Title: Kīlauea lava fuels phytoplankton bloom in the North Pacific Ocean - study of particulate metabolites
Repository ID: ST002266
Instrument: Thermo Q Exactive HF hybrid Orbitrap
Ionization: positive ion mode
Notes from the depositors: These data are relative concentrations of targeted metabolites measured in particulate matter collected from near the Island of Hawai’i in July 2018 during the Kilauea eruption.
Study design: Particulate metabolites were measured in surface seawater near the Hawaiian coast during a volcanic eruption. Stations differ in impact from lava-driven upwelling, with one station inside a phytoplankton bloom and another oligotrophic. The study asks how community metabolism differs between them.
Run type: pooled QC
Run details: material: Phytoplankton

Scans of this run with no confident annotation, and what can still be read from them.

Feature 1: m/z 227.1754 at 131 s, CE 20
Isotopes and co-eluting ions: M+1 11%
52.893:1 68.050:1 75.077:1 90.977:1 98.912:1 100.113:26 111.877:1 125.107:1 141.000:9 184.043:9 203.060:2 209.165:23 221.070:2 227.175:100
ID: Ion formula C12H23N2O2+; adduct and structure open. A better scan would help confirm this. (p = 0.97).
Fragment ions: m/z 227.175 C12H23N2O2+ (precursor); m/z 209.165 C12H21N2O+ (loss of H2O); m/z 100.113 C6H14N+ (loss of C6H9NO2); m/z 68.050 C4H6N+ (loss of C8H17NO2)
Candidates for C12H22N2O2 [M+H]+, with the chance of each: 1,8-diazacyclotetradecane-2,7-dione, O=C1CCCCC(=O)NCCCCCCN1 (0.42); something else (0.58)

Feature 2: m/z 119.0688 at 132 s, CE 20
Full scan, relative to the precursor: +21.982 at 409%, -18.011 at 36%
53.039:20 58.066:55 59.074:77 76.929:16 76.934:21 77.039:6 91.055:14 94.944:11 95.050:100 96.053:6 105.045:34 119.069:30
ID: Ion formula C8H8N+; adduct and structure open. The selected precursor is its M+1 isotope peak.

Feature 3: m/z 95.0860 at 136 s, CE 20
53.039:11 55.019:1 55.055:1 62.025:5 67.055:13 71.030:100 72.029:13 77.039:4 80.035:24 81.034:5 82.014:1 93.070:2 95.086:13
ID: Best ion formula, uncertain: C7H11+. The spectrum may be mixed.

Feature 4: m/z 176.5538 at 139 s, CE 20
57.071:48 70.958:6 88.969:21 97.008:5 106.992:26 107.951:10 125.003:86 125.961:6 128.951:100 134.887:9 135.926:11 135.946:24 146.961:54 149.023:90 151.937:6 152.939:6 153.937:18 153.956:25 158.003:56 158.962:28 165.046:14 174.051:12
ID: Likely inorganic or metal-containing ion. A better scan would help confirm this. (p = 0.78) The spectrum may be mixed.

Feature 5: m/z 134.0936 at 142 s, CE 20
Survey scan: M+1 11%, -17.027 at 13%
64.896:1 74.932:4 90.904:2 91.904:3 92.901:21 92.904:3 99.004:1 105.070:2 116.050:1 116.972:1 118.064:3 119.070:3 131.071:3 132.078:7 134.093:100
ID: Formula: undetermined. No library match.

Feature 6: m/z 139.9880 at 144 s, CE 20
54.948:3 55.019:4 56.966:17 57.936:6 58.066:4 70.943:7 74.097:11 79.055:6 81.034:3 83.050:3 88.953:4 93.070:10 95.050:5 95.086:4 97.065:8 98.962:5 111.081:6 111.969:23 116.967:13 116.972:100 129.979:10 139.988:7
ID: Likely inorganic or metal-containing ion. (p = 0.80)

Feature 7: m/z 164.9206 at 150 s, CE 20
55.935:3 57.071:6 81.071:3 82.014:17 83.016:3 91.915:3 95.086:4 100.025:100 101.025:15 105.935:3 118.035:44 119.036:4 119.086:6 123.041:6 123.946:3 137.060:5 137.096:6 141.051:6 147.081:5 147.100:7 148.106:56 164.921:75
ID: Formula: undetermined. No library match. The spectrum may be mixed.

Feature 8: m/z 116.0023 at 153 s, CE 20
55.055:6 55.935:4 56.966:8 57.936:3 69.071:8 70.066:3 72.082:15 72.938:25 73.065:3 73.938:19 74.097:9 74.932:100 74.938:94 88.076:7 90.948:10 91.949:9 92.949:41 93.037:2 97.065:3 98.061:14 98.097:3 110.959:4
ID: Likely inorganic or metal-containing ion. (p = 0.80) The spectrum may be mixed.

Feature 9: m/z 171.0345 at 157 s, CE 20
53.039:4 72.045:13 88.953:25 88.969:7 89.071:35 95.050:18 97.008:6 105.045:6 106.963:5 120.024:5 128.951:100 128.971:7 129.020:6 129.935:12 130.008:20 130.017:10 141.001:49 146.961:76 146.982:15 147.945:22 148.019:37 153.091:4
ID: Formula: undetermined. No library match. The spectrum may be mixed.

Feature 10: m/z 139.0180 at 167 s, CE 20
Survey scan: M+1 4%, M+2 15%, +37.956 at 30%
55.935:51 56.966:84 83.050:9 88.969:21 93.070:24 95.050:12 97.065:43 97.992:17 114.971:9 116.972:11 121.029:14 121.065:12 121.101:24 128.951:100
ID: Formula: undetermined. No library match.

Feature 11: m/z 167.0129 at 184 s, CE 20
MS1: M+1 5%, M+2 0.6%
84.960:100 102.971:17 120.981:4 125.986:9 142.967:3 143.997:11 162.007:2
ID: Likely inorganic or metal-containing ion. (p = 0.80)

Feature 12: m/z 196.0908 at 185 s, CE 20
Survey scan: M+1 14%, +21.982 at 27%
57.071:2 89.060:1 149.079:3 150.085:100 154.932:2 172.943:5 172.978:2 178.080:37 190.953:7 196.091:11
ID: Mass differences fit H2O to 178.080, CH2O2 to 150.085. Formula: undetermined. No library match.

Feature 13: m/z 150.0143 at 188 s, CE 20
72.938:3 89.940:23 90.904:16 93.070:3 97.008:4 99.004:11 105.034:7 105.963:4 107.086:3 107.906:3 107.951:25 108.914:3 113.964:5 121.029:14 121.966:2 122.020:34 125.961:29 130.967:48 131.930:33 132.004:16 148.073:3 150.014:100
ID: Likely inorganic or metal-containing ion. (p = 0.80) The spectrum may be mixed.

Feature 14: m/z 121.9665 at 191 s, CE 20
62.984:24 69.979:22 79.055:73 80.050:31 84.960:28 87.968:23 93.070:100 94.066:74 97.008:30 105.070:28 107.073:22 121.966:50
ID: Formula: undetermined. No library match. The spectrum may be mixed.

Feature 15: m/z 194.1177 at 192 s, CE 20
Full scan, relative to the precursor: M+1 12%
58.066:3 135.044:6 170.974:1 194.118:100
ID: Tentatively (4-carboxyphenyl)methyl-trimethylazanium, C[N+](C)(C)Cc1ccc(C(=O)O)cc1 (C11H16NO2, [M]+). (p = 0.57).
Fragment ions: m/z 194.118 C11H16NO2+ (precursor); m/z 135.044 C8H7O2+ (loss of C3H9N); m/z 58.066 C3H8N+ (loss of C8H8O2)
Candidates for C11H16NO2 [M]+, with the chance of each: (4-carboxyphenyl)methyl-trimethylazanium, C[N+](C)(C)Cc1ccc(C(=O)O)cc1 (0.57); (3-carboxyphenyl)methyl-trimethylazanium, C[N+](C)(C)Cc1cccc(C(=O)O)c1 (0.06); something else (0.37)

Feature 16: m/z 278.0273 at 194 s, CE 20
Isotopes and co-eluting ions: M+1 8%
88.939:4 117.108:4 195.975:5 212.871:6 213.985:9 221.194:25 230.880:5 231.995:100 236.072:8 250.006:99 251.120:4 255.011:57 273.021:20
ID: Likely metal adduct ion. (p = 0.59)

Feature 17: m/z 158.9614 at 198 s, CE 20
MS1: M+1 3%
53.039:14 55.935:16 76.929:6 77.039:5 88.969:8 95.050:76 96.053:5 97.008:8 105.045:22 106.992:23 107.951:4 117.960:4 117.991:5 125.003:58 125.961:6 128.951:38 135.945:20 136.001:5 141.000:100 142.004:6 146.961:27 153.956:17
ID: Mass differences fit CH2O to 128.951. Formula: undetermined. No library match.

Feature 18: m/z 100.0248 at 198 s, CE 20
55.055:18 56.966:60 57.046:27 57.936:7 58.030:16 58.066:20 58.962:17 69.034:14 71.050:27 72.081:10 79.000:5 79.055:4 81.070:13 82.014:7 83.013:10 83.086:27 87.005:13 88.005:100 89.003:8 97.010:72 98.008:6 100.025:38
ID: Formula: undetermined. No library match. The spectrum may be mixed.

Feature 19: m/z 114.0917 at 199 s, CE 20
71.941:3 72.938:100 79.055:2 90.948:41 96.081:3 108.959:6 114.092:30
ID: Best ion formula, uncertain: C6H12NO+. Some main peaks are unassigned, so the spectrum may be mixed. The spectrum may be mixed.

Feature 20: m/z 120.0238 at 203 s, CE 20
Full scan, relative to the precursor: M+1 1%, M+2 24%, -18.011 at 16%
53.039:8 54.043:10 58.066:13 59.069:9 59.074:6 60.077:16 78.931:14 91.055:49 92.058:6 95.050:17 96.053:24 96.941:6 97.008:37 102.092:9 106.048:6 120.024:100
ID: Formula: undetermined. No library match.

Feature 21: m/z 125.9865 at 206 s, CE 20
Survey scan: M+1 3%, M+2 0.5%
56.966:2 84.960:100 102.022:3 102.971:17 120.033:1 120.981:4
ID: Reads as calcium adduct ion (CaC3H4NO2+). (p = 0.65)

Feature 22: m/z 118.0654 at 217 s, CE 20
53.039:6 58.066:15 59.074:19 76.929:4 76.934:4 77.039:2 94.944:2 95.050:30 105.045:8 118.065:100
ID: Ion formula C8H8N+; adduct and structure open. The spectrum may be mixed.
